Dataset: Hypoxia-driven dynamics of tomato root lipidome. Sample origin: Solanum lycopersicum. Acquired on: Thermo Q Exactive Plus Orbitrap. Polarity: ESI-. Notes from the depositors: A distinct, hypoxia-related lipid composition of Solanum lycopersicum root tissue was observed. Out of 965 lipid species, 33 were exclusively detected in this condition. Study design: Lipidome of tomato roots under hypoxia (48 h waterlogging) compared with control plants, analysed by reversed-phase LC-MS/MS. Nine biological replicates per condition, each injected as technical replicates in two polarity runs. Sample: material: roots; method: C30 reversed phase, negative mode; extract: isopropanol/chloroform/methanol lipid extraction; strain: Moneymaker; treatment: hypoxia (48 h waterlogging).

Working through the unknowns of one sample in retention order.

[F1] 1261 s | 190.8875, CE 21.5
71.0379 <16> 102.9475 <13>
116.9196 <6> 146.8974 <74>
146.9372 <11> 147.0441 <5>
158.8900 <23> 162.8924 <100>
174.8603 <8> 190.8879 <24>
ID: Reads as inorganic or metal-containing ion. Estimated probability 0.80. The spectrum may be mixed.

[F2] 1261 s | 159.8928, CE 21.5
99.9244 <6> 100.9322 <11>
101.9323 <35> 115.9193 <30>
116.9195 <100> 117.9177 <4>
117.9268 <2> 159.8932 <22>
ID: Reads as inorganic or metal-containing ion. Estimated probability 0.80. The spectrum may be mixed.

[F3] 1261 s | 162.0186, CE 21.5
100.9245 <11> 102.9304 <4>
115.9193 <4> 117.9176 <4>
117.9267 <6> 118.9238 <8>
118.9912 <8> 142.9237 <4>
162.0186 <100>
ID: Reads as inorganic or metal-containing ion. Estimated probability 0.80. The spectrum may be mixed.

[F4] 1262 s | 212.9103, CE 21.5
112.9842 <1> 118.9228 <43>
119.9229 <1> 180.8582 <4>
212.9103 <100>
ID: Reads as inorganic or metal-containing ion. Estimated probability 0.80.

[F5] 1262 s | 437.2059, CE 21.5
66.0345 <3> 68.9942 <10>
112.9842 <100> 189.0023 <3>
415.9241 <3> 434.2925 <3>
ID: Best ion formula, uncertain: C23H30N2NaO5-. This ion alone may not settle the call.

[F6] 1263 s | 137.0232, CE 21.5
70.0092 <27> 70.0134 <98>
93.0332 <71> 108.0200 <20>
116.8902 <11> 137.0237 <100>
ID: Reads as inorganic or metal-containing ion. A better scan would help confirm this. Estimated probability 0.78.

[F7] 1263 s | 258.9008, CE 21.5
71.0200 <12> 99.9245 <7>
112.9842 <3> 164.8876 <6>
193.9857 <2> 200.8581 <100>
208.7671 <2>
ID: Reads as inorganic or metal-containing ion. A better scan would help confirm this. Estimated probability 0.78.

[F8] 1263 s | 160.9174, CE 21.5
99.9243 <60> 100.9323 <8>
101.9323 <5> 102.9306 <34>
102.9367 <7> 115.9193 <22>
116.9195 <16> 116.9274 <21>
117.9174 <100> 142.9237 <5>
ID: Reads as inorganic or metal-containing ion. Estimated probability 0.80. The spectrum may be mixed.

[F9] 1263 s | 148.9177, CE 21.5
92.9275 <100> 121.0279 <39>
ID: Reads as inorganic or metal-containing ion. A better scan would help confirm this. Estimated probability 0.78. The spectrum may be mixed.

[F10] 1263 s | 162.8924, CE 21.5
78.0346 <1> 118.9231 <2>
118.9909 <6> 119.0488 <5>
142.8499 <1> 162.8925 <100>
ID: Reads as inorganic or metal-containing ion. A better scan would help confirm this. Estimated probability 0.78.

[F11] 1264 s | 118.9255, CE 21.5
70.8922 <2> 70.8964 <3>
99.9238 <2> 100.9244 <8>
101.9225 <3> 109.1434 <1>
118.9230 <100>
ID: Reads as inorganic or metal-containing ion. Estimated probability 0.80.

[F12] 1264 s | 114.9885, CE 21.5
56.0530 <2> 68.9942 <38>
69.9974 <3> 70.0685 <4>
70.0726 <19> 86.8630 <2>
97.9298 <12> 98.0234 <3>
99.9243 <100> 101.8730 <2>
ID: Reads as inorganic or metal-containing ion. A better scan would help confirm this. Estimated probability 0.78. The spectrum may be mixed.

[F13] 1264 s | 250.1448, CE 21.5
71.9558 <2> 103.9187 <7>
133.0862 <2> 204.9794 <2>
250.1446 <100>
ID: Reads as inorganic or metal-containing ion. A better scan would help confirm this. Estimated probability 0.78.

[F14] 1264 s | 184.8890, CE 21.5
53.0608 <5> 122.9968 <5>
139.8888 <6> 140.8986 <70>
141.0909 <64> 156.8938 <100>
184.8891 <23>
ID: Neutral losses: CO to 156.8938, CO2 to 140.8986. The spectrum may be mixed.

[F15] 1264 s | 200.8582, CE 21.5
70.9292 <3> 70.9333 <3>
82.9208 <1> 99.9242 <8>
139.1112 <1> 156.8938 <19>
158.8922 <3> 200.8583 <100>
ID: Reads as inorganic or metal-containing ion. Estimated probability 0.80. The spectrum may be mixed.

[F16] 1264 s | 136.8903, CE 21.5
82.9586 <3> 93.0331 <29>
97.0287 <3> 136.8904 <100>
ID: Reads as inorganic or metal-containing ion. A better scan would help confirm this. Estimated probability 0.78. The spectrum may be mixed.

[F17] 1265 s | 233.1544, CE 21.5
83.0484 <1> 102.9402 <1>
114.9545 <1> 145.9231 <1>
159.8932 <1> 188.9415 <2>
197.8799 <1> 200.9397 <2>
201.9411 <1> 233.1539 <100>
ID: Reads as inorganic or metal-containing ion. Estimated probability 0.80.

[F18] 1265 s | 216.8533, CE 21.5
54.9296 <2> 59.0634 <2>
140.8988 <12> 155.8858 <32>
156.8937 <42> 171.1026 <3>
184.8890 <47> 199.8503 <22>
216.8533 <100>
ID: Reads as inorganic or metal-containing ion. Estimated probability 0.80.

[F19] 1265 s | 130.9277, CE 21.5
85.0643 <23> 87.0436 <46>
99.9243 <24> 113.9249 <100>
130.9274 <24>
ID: Reads as inorganic or metal-containing ion. Estimated probability 0.80. The spectrum may be mixed.

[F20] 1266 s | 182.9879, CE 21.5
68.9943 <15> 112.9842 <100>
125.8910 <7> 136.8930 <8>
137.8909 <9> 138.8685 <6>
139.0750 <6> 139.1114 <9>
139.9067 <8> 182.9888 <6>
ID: Reads as inorganic or metal-containing ion. Estimated probability 0.80.

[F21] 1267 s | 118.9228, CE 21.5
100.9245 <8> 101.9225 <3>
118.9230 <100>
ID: Reads as inorganic or metal-containing ion. A better scan would help confirm this. Estimated probability 0.78. The spectrum may be mixed.

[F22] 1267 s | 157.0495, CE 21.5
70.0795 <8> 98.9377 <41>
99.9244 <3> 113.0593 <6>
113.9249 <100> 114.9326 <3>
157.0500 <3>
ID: Reads as inorganic or metal-containing ion. Estimated probability 0.80. The spectrum may be mixed.

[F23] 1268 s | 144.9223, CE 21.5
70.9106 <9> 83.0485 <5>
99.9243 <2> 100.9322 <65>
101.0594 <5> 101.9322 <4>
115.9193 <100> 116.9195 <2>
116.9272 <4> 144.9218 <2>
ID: Reads as inorganic or metal-containing ion. Estimated probability 0.80.

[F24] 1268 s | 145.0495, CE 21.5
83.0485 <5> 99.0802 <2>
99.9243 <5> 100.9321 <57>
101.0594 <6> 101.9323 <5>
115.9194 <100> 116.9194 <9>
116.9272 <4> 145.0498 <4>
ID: Reads as inorganic or metal-containing ion. Estimated probability 0.80. The spectrum may be mixed.

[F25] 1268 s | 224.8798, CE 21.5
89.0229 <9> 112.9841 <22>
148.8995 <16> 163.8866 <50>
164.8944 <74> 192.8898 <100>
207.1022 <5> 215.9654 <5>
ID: Reads as inorganic or metal-containing ion. Estimated probability 0.80.

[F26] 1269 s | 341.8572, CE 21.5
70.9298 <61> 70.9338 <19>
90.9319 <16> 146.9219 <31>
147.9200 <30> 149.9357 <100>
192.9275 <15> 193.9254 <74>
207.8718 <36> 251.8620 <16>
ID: Reads as inorganic or metal-containing ion. Estimated probability 0.80.

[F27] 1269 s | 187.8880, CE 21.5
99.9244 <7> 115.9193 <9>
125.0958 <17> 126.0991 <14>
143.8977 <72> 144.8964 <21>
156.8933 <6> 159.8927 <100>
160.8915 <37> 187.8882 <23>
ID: Reads as inorganic or metal-containing ion. Estimated probability 0.80.

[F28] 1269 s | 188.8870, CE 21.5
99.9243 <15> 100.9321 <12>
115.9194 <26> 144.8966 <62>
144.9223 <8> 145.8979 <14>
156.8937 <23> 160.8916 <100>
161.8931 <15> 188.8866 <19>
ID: Reads as inorganic or metal-containing ion. Estimated probability 0.80.

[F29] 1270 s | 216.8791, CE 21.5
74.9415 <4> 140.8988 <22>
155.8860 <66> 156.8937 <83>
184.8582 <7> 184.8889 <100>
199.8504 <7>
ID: Reads as inorganic or metal-containing ion. Estimated probability 0.80.

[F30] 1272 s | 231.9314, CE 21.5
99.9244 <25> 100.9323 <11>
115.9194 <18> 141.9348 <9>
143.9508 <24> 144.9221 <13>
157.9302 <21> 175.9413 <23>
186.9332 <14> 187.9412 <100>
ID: Reads as inorganic or metal-containing ion. Estimated probability 0.80.
